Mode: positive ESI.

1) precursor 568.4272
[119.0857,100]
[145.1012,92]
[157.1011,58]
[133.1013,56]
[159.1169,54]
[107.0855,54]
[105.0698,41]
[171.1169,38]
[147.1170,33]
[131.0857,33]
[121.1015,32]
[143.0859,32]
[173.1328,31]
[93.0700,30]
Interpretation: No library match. Tentative formulas, best first: C36H59NO2P+ 0.13. By mass alone: 173.1328 C13H17+, 171.1169 C13H15+, 159.1169 C12H15+, 157.1011 C12H13+, 147.1170 C11H15+, 145.1012 C11H13+, 143.0859 C11H11+, 133.1013 C10H13+, 131.0857 C10H11+, 121.1015 C9H13+, 119.0857 C9H11+, 107.0855 C8H11+, 105.0698 C8H9+, 93.0700 C7H9+. tR 7.4 min.

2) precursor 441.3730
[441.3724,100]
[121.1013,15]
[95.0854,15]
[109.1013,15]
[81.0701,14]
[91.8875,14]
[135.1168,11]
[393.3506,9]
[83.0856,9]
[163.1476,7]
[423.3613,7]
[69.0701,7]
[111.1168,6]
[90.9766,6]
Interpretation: Best ion formula, uncertain: C30H49O2+. Estimated probability 0.89. tR 7.4 min.
Peaks: 441.3724 = C30H49O2+ (precursor); 423.3613 = C30H47O+ (loss of H2O); 163.1476 = C12H19+; 135.1168 = C10H15+; 121.1013 = C9H13+; 111.1168 = C8H15+; 109.1013 = C8H13+; 95.0854 = C7H11+; 83.0856 = C6H11+; 81.0701 = C6H9+; 69.0701 = C5H9+

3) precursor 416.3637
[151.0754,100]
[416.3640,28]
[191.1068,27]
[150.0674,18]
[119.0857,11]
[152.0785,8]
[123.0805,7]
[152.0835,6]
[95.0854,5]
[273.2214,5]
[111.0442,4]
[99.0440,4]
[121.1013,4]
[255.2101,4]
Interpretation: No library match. No confident formula. By mass alone: 151.0754 C9H11O2+, 123.0805 C8H11O+, 119.0857 C9H11+, 95.0854 C7H11+. tR 7.2 min.

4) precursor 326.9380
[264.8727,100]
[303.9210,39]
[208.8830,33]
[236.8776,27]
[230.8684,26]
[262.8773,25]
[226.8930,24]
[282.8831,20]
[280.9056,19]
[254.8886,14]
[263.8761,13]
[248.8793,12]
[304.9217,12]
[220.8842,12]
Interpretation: Reads as inorganic or metal-containing ion. Estimated probability 0.80. tR 8.4 min.

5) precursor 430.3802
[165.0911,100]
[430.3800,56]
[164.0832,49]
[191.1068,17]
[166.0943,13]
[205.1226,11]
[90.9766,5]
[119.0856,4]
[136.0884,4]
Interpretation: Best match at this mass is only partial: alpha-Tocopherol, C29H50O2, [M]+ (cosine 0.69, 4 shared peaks). No confident formula. By mass alone: 165.0911 C10H13O2+. tR 7.6 min.

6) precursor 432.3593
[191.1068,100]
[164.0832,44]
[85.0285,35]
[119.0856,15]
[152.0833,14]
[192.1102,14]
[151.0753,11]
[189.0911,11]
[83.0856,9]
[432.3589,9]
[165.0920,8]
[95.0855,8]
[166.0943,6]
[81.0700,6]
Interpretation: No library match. Tentative formulas, best first: C24H51NO3P+ 0.14. By mass alone: 151.0753 C9H11O2+, 119.0856 C9H11+, 95.0855 C7H11+, 85.0285 C4H5O2+, 83.0856 C6H11+, 81.0700 C6H9+. tR 7.6 min.

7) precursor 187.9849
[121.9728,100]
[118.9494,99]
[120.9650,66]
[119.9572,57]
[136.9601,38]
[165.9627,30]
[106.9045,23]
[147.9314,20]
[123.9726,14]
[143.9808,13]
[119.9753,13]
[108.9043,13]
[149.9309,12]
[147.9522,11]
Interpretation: Reads as inorganic or metal-containing ion. Estimated probability 0.80. tR 8.3 min.

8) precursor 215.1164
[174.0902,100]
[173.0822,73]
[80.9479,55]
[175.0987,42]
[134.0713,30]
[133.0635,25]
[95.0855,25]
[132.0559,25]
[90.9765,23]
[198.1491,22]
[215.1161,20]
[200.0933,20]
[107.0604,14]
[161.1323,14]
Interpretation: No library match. No confident formula. By mass alone: 173.0822 C9H9N4+, 107.0604 C6H7N2+, 95.0855 C7H11+. tR 7.5 min.

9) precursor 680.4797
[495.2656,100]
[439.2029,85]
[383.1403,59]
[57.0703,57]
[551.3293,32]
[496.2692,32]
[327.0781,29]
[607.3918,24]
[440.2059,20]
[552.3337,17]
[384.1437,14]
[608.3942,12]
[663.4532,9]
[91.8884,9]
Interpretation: Likely Tris(2,4-di-tert-butylphenyl)phosphate, CC(C)(C)c1ccc(OP(=O)(Oc2ccc(C(C)(C)C)cc2C(C)(C)C)Oc2ccc(C(C)(C)C)cc2C(C)(C)C)c(C(C)(C)C)c1 (C42H63O4P, [M+NH4]+). Class: Organic phosphoric acids and derivatives. Estimated probability 0.71. tR 7.6 min.
Structure candidates for C42H63O4P [M+NH4]+, most likely first: Tris(2,4-di-tert-butylphenyl)phosphate, CC(C)(C)c1ccc(OP(=O)(Oc2ccc(C(C)(C)C)cc2C(C)(C)C)Oc2ccc(C(C)(C)C)cc2C(C)(C)C)c(C(C)(C)C)c1 71%; not listed 29%
Peaks: 663.4532 = C42H64O4P+ (loss of NH3); 607.3918 = C38H56O4P+ (loss of C4H11N); 551.3293 = C34H48O4P+; 495.2656 = C30H40O4P+; 439.2029 = C26H32O4P+; 383.1403 = C22H24O4P+; 327.0781 = C18H16O4P+; 57.0703 = C4H9+ (*C(C)(C)C)

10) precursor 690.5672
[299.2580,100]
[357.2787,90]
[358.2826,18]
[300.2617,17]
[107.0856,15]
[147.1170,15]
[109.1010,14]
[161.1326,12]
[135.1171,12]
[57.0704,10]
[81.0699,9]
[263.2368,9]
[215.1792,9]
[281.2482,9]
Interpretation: Ion C42H76NO6+, likely [M+NH4]+ of C42H72O6; structure open. Estimated probability 0.73. tR 7.9 min.
Peaks: 357.2787 = C24H37O2+; 299.2580 = C18H35O3+; 281.2482 = C18H33O2+; 263.2368 = C18H31O+; 215.1792 = C16H23+; 161.1326 = C12H17+; 147.1170 = C11H15+; 135.1171 = C10H15+; 109.1010 = C8H13+; 107.0856 = C8H11+; 81.0699 = C6H9+; 57.0704 = C4H9+

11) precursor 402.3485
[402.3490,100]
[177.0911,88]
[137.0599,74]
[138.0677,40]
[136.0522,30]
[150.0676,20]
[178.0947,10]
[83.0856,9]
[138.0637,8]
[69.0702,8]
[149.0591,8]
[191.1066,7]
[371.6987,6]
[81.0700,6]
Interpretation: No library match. No confident formula. By mass alone: 137.0599 C8H9O2+, 83.0856 C6H11+, 81.0700 C6H9+, 69.0702 C5H9+. tR 8.1 min.

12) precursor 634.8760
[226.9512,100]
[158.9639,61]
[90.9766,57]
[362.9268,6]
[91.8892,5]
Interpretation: Reads as inorganic or metal-containing ion. Estimated probability 0.80. tR 8.3 min.

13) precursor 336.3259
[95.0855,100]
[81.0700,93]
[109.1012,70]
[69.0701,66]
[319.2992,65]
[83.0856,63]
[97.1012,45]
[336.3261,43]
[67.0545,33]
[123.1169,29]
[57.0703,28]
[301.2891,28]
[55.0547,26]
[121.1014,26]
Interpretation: A weak lead: FA 22:2 amide, C22H41NO, [M+H]+. Estimated probability 0.91. tR 7.2 min.
Peaks: 336.3261 = C22H42NO+ (precursor); 319.2992 = C22H39O+ (loss of NH3); 301.2891 = C22H37+ (loss of H2O + NH3); 123.1169 = C9H15+; 121.1014 = C9H13+; 109.1012 = C8H13+; 97.1012 = C7H13+; 95.0855 = C7H11+; 83.0856 = C6H11+; 81.0700 = C6H9+; 69.0701 = C5H9+; 67.0545 = C5H7+; 57.0703 = C4H9+; 55.0547 = C4H7+

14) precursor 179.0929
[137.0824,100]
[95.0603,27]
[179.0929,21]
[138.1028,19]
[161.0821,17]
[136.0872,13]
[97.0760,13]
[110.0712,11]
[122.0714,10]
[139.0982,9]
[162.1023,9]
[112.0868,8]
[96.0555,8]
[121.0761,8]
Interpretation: Ion C8H11N4O+, likely [M+H]+ of C8H10N4O; structure open. Estimated probability 0.84. tR 8.2 min.
Peaks: 179.0929 = C8H11N4O+ (precursor); 161.0821 = C8H9N4+ (loss of H2O); 137.0824 = C6H9N4+ (loss of C2H2O); 136.0872 = C7H10N3+ (loss of HNCO); 122.0714 = C6H8N3+ (loss of C2H3NO); 121.0761 = C7H9N2+ (loss of CH2N2O); 112.0868 = C5H10N3+ (loss of C3HNO); 110.0712 = C5H8N3+ (loss of C3H3NO); 97.0760 = C5H9N2+ (loss of C3H2N2O); 96.0555 = C4H6N3+ (loss of C4H5NO); 95.0603 = C5H7N2+ (loss of C3H4N2O)

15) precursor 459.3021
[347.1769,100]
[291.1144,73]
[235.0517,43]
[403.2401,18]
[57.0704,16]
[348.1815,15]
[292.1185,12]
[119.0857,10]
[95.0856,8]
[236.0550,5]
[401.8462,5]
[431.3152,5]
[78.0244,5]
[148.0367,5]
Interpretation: Ion C28H44O3P+, likely [M+H]+ of C28H43O3P; structure open. Class: Benzene and substituted derivatives. Estimated probability 0.90. tR 7.6 min.
Structure candidates for C28H43O3P [M+H]+, most likely first: bis(2,4-ditert-butylphenyl) hydrogen phosphite, CC(C)(C)c1ccc(OP(O)Oc2ccc(C(C)(C)C)cc2C(C)(C)C)c(C(C)(C)C)c1 49%; bis(3,5-ditert-butylphenyl) hydrogen phosphite, CC(C)(C)c1cc(OP(O)Oc2cc(C(C)(C)C)cc(C(C)(C)C)c2)cc(C(C)(C)C)c1 3%; bis(3,4-ditert-butylphenyl) hydrogen phosphite, CC(C)(C)c1ccc(OP(O)Oc2ccc(C(C)(C)C)c(C(C)(C)C)c2)cc1C(C)(C)C 3%; not listed 45%
Peaks: 403.2401 = C24H36O3P+ (loss of C4H8); 347.1769 = C20H28O3P+; 291.1144 = C16H20O3P+; 235.0517 = C12H12O3P+; 119.0857 = C9H11+; 95.0856 = C7H11+; 57.0704 = C4H9+

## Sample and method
Organism or sample type: Homo sapiens
Acquired on: Q Exactive
Preparation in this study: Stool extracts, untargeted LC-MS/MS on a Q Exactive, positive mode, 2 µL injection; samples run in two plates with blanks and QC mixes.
Material: stool
Method: positive mode, Q Exactive
Clinical group: schizophrenia
Study: Schizophrenia and aging study
MassIVE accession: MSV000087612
